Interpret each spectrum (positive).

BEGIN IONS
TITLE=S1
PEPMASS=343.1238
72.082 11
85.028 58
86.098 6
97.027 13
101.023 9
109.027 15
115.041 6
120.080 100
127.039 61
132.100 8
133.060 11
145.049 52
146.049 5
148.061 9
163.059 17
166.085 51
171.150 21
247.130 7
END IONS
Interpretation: Losses from the precursor: C6H12O6 to 163.059. Fragments with one fitting formula: 127.039 C6H7O3+, 120.080 C8H10N+, 85.028 C4H5O2+. Possible markers: 120.080 (phenylalanine immonium). No confident formula. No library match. tR 0.5 min.

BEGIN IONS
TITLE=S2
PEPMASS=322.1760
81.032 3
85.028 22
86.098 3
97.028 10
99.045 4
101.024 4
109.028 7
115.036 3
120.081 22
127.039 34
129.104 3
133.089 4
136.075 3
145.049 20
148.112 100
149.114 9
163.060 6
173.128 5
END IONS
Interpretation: Fragments with one fitting formula: 148.112 C10H14N+, 120.081 C8H10N+, 85.028 C4H5O2+. Possible markers: 120.081 (phenylalanine immonium). Candidate ion formulas, none certain: C16H24N3O4+ (score 0.52, explains 76%). If right, neutral C16H23N3O4, [M+H]+. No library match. tR 0.5 min.

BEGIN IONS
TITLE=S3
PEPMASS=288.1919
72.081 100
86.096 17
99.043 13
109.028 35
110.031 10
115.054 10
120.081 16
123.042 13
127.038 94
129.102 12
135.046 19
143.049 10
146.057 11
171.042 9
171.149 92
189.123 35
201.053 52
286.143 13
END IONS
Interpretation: Fragments with one fitting formula: 120.081 C8H10N+, 86.096 C5H12N+, 72.081 C4H10N+. Possible markers: 120.081 (phenylalanine immonium), 86.096 (leucine or isoleucine immonium). No confident formula. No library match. tR 0.5 min.

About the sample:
Source given for the study: food metagenome
Acquired on: maXis
Preparation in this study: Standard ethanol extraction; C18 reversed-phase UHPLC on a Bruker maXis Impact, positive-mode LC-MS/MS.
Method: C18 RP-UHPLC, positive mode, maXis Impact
Material: homemade fig jam
Extract: ethanol
Dataset: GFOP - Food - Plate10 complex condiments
Keywords: Global FoodOmics, GFOP, food, complex, condiment, metabolome
